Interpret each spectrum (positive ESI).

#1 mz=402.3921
102.096 4
340.355 93 C22H46NO+ (loss of C2H6O2)
341.359 19
384.379 7
402.392 100 precursor
-> [M+H]+ of C24H51NO3; a weak lead is 2-[2-(2-hydroxyethoxy)ethyl-octadecylamino]ethanol, CCCCCCCCCCCCCCCCCCN(CCO)CCOCCO or something close to it. Likely class: Organonitrogen compounds. Confidence 0.70. It comes off at 401 s.
Candidates for C24H51NO3 [M+H]+, with the chance of each: 2-[2-(2-hydroxyethoxy)ethyl-octadecylamino]ethanol, CCCCCCCCCCCCCCCCCCN(CCO)CCOCCO, p=0.70 | none of these, p=0.30

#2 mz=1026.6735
199.182 12 C11H23N2O+
227.177 34 C12H23N2O2+
229.116 10 C5H17N4O6+
245.187 7 C12H25N2O3+
314.231 8
326.244 13 C17H32N3O3+
328.186 15
342.226 77
343.231 17
360.212 7
441.270 48
442.269 9
455.309 100
456.312 28
459.278 14
568.394 55
569.398 23
572.370 11
667.464 28
668.461 8
685.451 45
686.450 19
-> [M+H]+ of C51H91N7O14; a weak lead is CC(C)CCCCCCCC(O)CC(=O)NC(CCC(=O)O)C(=O)NC(CC(C)C)C(=O)NC(CC(C)C)C(=O)NC(C(=O)NC(CC(=O)O)C(=O)NC(CC(C)C)C(=O)NC(CC(C)C)C(=O)O)C(C)C or something close to it. Confidence 0.51. It comes off at 403 s.
Candidates for C51H91N7O14 [M+H]+, with the chance of each: CC(C)CCCCCCCC(O)CC(=O)NC(CCC(=O)O)C(=O)NC(CC(C)C)C(=O)NC(CC(C)C)C(=O)NC(C(=O)NC(CC(=O)O)C(=O)NC(CC(C)C)C(=O)NC(CC(C)C)C(=O)O)C(C)C, p=0.31 | none of these, p=0.69

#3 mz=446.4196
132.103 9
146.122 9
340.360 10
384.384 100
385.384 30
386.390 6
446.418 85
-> Formula candidates: C26H56NO4+, score 0.37. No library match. It comes off at 404 s.

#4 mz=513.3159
97.106 5
98.989 18
155.012 20
229.118 6
256.260 18
257.267 4
283.259 18
284.262 5
341.304 100 C21H41O3+
342.314 12
343.303 7
-> Tentatively the lipid LPG 18:0 (C24H49O9P, [M+H]+). Confidence 0.52. It comes off at 405 s.

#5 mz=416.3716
114.096 6
132.104 63 C6H14NO2+
133.103 4
311.294 100 C20H39O2+
312.295 26
416.375 6 precursor
-> [M+H]+ of C24H49NO4; a weak lead is CCCCCCCCCCCCCCCCCC(=O)OCCN(CCO)CCO or something close to it. This scan alone may not settle the call. Confidence 0.58. It comes off at 411 s.
Candidates for C24H49NO4 [M+H]+, with the chance of each: CCCCCCCCCCCCCCCCCC(=O)OCCN(CCO)CCO, p=0.58 | none of these, p=0.42

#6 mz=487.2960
263.046 65 C13H12O4P+
264.050 8
319.108 91 C17H20O4P+
320.111 16
375.170 100 C21H28O4P+
376.171 22
431.233 11 C25H36O4P+ (loss of C4H8)
-> Tentatively CC(C)(C)c1cc2c(c(C(C)(C)C)c1)OP(=O)(O)Oc1c(cc(C(C)(C)C)cc1C(C)(C)C)C2 (C29H43O4P, [M+H]+). Confidence 0.53. It comes off at 412 s.
Candidates for C29H43O4P [M+H]+, with the chance of each: CC(C)(C)c1cc2c(c(C(C)(C)C)c1)OP(=O)(O)Oc1c(cc(C(C)(C)C)cc1C(C)(C)C)C2, p=0.53 | CC(C)(C)c1ccc2c(C(C)(C)C)c1Cc1c(C(C)(C)C)ccc(c1C(C)(C)C)OP(=O)(O)O2, p=0.04 | COP1(=O)Oc2c(cc(C(C)(C)C)cc2C(C)(C)C)-c2cc(C(C)(C)C)cc(C(C)(C)C)c2O1, p=0.04 | CC(C)(C)c1cc2c(c(C(C)(C)C)c1)Cc1c(cc(C(C)(C)C)cc1C(C)(C)C)OP(=O)(O)O2, p=0.04 | none of these, p=0.35

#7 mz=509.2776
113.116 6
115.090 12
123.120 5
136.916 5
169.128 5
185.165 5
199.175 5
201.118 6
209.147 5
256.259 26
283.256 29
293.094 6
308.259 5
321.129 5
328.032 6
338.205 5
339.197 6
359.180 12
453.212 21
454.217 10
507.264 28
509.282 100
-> Tentative composition C29H43NaO4P+. This ion alone may not settle the call. It comes off at 415 s.

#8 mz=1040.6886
199.181 16 C11H23N2O+
201.126 11
227.175 42 C12H23N2O2+
229.117 10 C5H17N4O6+
245.184 12
326.240 9 C12H32N5O5+
328.185 21
328.247 9
356.242 100
357.247 17
441.269 51
442.274 13
469.327 95
470.331 28
554.352 8
572.365 11
582.412 52
583.413 14
681.478 18
682.488 8
685.449 52
686.453 17
-> [M+H]+ of C52H93N7O14; a weak lead is CC(C)CCCCCCCCC(O)CC(=O)NC(CCC(=O)O)C(=O)NC(CC(C)C)C(=O)NC(CC(C)C)C(=O)NC(C(=O)NC(CC(=O)O)C(=O)NC(CC(C)C)C(=O)NC(CC(C)C)C(=O)O)C(C)C or something close to it. Confidence 0.51. It comes off at 417 s.
Candidates for C52H93N7O14 [M+H]+, with the chance of each: CC(C)CCCCCCCCC(O)CC(=O)NC(CCC(=O)O)C(=O)NC(CC(C)C)C(=O)NC(CC(C)C)C(=O)NC(C(=O)NC(CC(=O)O)C(=O)NC(CC(C)C)C(=O)NC(CC(C)C)C(=O)O)C(C)C, p=0.10 | Gageostatin A, CCC(C)CCCCCCCC(O)CC(=O)NC(CCC(=O)O)C(=O)NC(CC(C)C)C(=O)NC(CC(C)C)C(=O)NC(C(=O)NC(CC(=O)O)C(=O)NC(CC(C)C)C(=O)NC(CC(C)C)C(=O)O)C(C)C, p=0.08 | CCCCCCCCCCCC(O)CC(=O)NC(CCC(=O)O)C(=O)NC(CC(C)C)C(=O)NC(CC(C)C)C(=O)NC(C(=O)NC(CC(=O)O)C(=O)NC(CC(C)C)C(=O)NC(CC(C)C)C(=O)O)C(C)C, p=0.07 | none of these, p=0.75

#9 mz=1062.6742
201.139 4 C13H17N2+
226.189 3 C10H25N3NaO+
259.168 4
267.120 3
274.282 4
356.235 4
357.247 3
383.016 4
425.253 4
442.272 4
675.468 4
707.428 10
708.441 9
818.496 7
819.483 8
836.477 6
949.577 6
1044.657 4 C52H91N7NaO13+ (loss of H2O)
1058.640 6
1059.634 7
1060.651 21
1062.665 100 precursor
-> C52H93N7NaO14+; most likely C52H93N7O14 as [M+Na]+. No structure assigned. Likely class: Carboxylic acids and derivatives. This ion alone may not settle the call. Confidence 0.87. It comes off at 418 s.

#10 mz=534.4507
219.174 67 C15H23O+
220.178 10
256.263 100 C16H34NO+
257.266 17
274.273 5 C16H36NO2+
531.388 5
534.451 38 precursor
-> Tentative composition C33H60NO4+. Confidence 0.52. It comes off at 419 s.
Candidates for C33H59NO4 [M+H]+, with the chance of each: CCCCCCCCCCCCN(CCO)CCOC(=O)CCc1cc(C(C)(C)C)c(O)c(C(C)(C)C)c1 (in silico), p=0.13 | none of these, p=0.87

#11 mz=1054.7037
185.168 12
199.180 20
201.126 11 C9H17N2O3+
227.176 39 C12H23N2O2+
229.118 10 C10H17N2O4+
245.183 9
326.241 9 C12H32N5O5+
328.186 23
342.196 10
370.257 96
371.260 33
441.268 59
442.276 16
483.341 100
484.343 32
554.347 12
572.368 11
596.425 44
597.429 24
685.451 48
686.454 17
695.502 26
-> [M+H]+ of C53H95N7O14; a weak lead is CCC(C)CCCCCCCCC(O)CC(=O)NC(CCC(=O)O)C(=O)NC(CC(C)C)C(=O)NC(CC(C)C)C(=O)NC(C(=O)NC(CC(=O)O)C(=O)NC(CC(C)C)C(=O)NC(CC(C)C)C(=O)O)C(C)C or something close to it. Likely class: Carboxylic acids and derivatives. Confidence 0.52. It comes off at 427 s.
Candidates for C53H95N7O14 [M+H]+, with the chance of each: Gageostatin B, CCC(C)CC(C)CCCCCC(O)CC(=O)NC(CCC(=O)O)C(=O)NC(CC(C)C)C(=O)NC(CC(C)C)C(=O)NC(C(=O)NC(CC(=O)O)C(=O)NC(CC(C)C)C(=O)NC(CC(C)C)C(=O)O)C(C)C, p=0.10 | CCC(C)CCCCCCCCC(O)CC(=O)NC(CCC(=O)O)C(=O)NC(CC(C)C)C(=O)NC(CC(C)C)C(=O)NC(C(=O)NC(CC(=O)O)C(=O)NC(CC(C)C)C(=O)NC(CC(C)C)C(=O)O)C(C)C, p=0.09 | CC(C)CCCCCCCCCC(O)CC(=O)NC(CCC(=O)O)C(=O)NC(CC(C)C)C(=O)NC(CC(C)C)C(=O)NC(C(=O)NC(CC(=O)O)C(=O)NC(CC(C)C)C(=O)NC(CC(C)C)C(=O)O)C(C)C, p=0.08 | none of these, p=0.73

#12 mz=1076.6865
226.125 7
227.175 6
228.179 8 C8H23N5NaO+
236.104 7
315.207 5
316.164 5
330.937 6
368.990 7
427.204 5
459.280 11
483.340 6
507.272 6
686.452 8
707.436 16
708.448 12
832.520 15
833.496 6
963.619 6
964.589 6
1046.556 8
1074.668 15
1076.697 100 precursor
-> [M+Na]+ of C53H95N7O14; a weak lead is CCC(C)CCCCCCCCC(O)CC(=O)NC(CCC(=O)O)C(=O)NC(CC(C)C)C(=O)NC(CC(C)C)C(=O)NC(C(=O)NC(CC(=O)O)C(=O)NC(CC(C)C)C(=O)NC(CC(C)C)C(=O)O)C(C)C or something close to it. This ion alone may not settle the call. Confidence 0.51. It comes off at 428 s.

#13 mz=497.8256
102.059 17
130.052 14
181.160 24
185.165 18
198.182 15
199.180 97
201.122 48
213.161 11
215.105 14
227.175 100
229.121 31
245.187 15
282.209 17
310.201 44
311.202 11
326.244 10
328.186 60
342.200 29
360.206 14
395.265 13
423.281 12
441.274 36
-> No confident formula. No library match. It comes off at 429 s.

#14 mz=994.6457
199.182 18 C11H23N2O+
201.123 17 C9H17N2O3+
227.175 42 C12H23N2O2+
229.118 24
245.185 17
310.199 46
326.241 14 C12H32N5O5+
328.188 36
342.201 25
360.211 14
423.281 38
441.276 73
442.284 17
536.365 22
554.373 54
555.374 16
653.447 18
669.407 15
685.450 100
686.452 41
881.562 17
994.645 71 precursor
-> [M+H]+ of C50H87N7O13; a weak lead is Lipopeptide NO, CC(C)CCCCCCC1CC(=O)NC(CCC(=O)O)C(=O)NC(CC(C)C)C(=O)NC(CC(C)C)C(=O)NC(C(C)C)C(=O)NC(CC(=O)O)C(=O)NC(CC(C)C)C(=O)NC(CC(C)C)C(=O)O1 or something close to it. Confidence 0.53. It comes off at 430 s.
Candidates for C50H87N7O13 [M+H]+, with the chance of each: Lipopeptide NO, CC(C)CCCCCCC1CC(=O)NC(CCC(=O)O)C(=O)NC(CC(C)C)C(=O)NC(CC(C)C)C(=O)NC(C(C)C)C(=O)NC(CC(=O)O)C(=O)NC(CC(C)C)C(=O)NC(CC(C)C)C(=O)O1, p=0.07 | CCCCCCCCCC1CC(=O)NC(CCC(=O)O)C(=O)NC(CC(C)C)C(=O)NC(CC(C)C)C(=O)NC(C(C)C)C(=O)NC(CC(=O)O)C(=O)NC(CC(C)C)C(=O)NC(CC(C)C)C(=O)O1, p=0.03 | none of these, p=0.90

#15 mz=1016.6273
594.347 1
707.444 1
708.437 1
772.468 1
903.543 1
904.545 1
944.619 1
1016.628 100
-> [M+Na]+ of C50H87N7O13; a weak lead is Lipopeptide NO, CC(C)CCCCCCC1CC(=O)NC(CCC(=O)O)C(=O)NC(CC(C)C)C(=O)NC(CC(C)C)C(=O)NC(C(C)C)C(=O)NC(CC(=O)O)C(=O)NC(CC(C)C)C(=O)NC(CC(C)C)C(=O)O1 or something close to it. This ion alone may not settle the call. Confidence 0.52. It comes off at 430 s.

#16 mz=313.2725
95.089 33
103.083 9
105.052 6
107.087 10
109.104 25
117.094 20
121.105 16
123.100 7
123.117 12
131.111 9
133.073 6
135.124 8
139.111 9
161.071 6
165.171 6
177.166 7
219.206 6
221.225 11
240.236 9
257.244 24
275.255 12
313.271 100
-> Small ions: 123.117 C9H15+, 107.087 C8H11+. No confident formula. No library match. It comes off at 437 s.

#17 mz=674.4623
149.059 6 C9H9O2+
161.079 5
163.109 7
219.176 8 C15H23O+
259.172 6 C17H23O2+
267.121 99 C14H19O5+
268.125 16
323.182 100 C25H23+
324.186 25
379.238 4
380.253 5
415.175 20
416.178 8
417.186 4
433.183 15
471.232 22
472.227 6
489.245 5
527.306 12
-> [M+NH4]+ of C39H60O8, probably CC(C)(C)c1cc(CCC(=O)OCC(CO)(CO)COC(=O)CCc2cc(C(C)(C)C)c(O)c(C(C)(C)C)c2)cc(C(C)(C)C)c1O. Confidence 0.73. It comes off at 448 s.
Candidates for C39H60O8 [M+NH4]+, with the chance of each: CC(C)(C)c1cc(CCC(=O)OCC(CO)(CO)COC(=O)CCc2cc(C(C)(C)C)c(O)c(C(C)(C)C)c2)cc(C(C)(C)C)c1O, p=0.73 | none of these, p=0.27

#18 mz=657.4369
149.059 7 C9H9O2+
161.083 12
163.115 21
164.113 5
203.103 10
219.106 6
219.175 10 C15H23O+
259.170 88 C17H23O2+
260.170 20
267.122 100 C14H19O5+
268.125 15
323.141 9
323.186 85 C18H27O5+
324.188 14
325.193 5
379.214 6 C21H31O6+
379.249 7 C22H35O5+
415.176 27 C23H27O7+
433.199 9
434.195 5
471.237 21 C27H35O7+
527.311 12
-> C39H61O8+; most likely C39H60O8 as [M+H]+. No structure assigned. Confidence 0.76. It comes off at 449 s.
Candidates for C39H60O8 [M+H]+, with the chance of each: CC(C)(C)c1cc(CCC(=O)OCC(CO)(CO)COC(=O)CCc2cc(C(C)(C)C)c(O)c(C(C)(C)C)c2)cc(C(C)(C)C)c1O, p=0.45 | CC(C)(C)c1cc(CCC(=O)OCC(C)(COC(=O)CCc2cc(C(C)(C)C)c(O)c(C(C)(C)C)c2)C(O)O)cc(C(C)(C)C)c1O, p=0.06 | CC(C)(C)c1cc(CCC(=O)OCOCCCOCOC(=O)CCc2cc(C(C)(C)C)c(O)c(C(C)(C)C)c2)cc(C(C)(C)C)c1O, p=0.04 | none of these, p=0.45

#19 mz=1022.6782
199.179 32
227.176 69 C12H23N2O2+
229.118 28 C10H17N2O4+
245.186 21 C12H25N2O3+
324.215 47
342.203 70
343.203 20
360.207 19
409.282 17
437.295 41
455.289 100
456.290 31
473.294 17
540.385 16
550.383 26
568.393 50
586.381 20
681.476 25
699.465 99
700.464 34
909.595 21
1022.679 51 precursor
-> [M+H]+ of C52H91N7O13; a weak lead is [Leu4]Surfactin, CC(C)CCCCCCCC1CC(=O)NC(CCC(=O)O)C(=O)NC(CC(C)C)C(=O)NC(CC(C)C)C(=O)NC(CC(C)C)C(=O)NC(CC(=O)O)C(=O)NC(CC(C)C)C(=O)NC(CC(C)C)C(=O)O1 or something close to it. Confidence 0.52. It comes off at 451 s.

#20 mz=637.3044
147.119 11
239.046 11
295.108 6
337.023 65
338.025 6
393.085 65 C15H23O8P2+
394.087 11
469.115 16 C21H27O8P2+
525.179 51 C25H35O8P2+
526.183 14
581.242 100 C29H43O8P2+ (loss of C4H8)
582.246 36
583.249 6
637.306 18 precursor
-> Tentative composition C33H51O8P2+. Confidence 0.58. It comes off at 453 s.
Candidates for C33H50O8P2 [M+H]+, with the chance of each: CC(C)(C)c1ccc(OP2(=O)OCC3(CO2)COP(=O)(Oc2ccc(C(C)(C)C)cc2C(C)(C)C)OC3)c(C(C)(C)C)c1, p=0.47 | none of these, p=0.53

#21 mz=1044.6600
199.181 1 C11H23N2O+
227.173 1 C10H24N2NaO2+
229.122 1
338.231 1
455.297 1
583.415 1
586.396 1
608.367 1
681.475 1
721.416 1
721.461 2
723.421 1
800.473 2
801.483 1
931.577 1
932.550 1
1023.679 1
1028.615 1
1030.650 3 C51H89N7NaO13+ (loss of CH2)
1031.661 3
1042.669 1
1044.658 100 precursor
-> Tentative composition C52H91N7NaO13+. Confidence 0.58. It comes off at 453 s.

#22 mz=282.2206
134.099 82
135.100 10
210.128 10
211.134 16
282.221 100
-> Composition C20H28N+; not identified further. This scan alone may not settle the call. It comes off at 458 s.

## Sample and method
Organism or sample type: Bacillus subtilis
MS platform: maXis
Run details: genotype: morphotype T; strain: EA-CB0015
Dataset: Morphotypes of Bacillus subtilis EA-CB0015
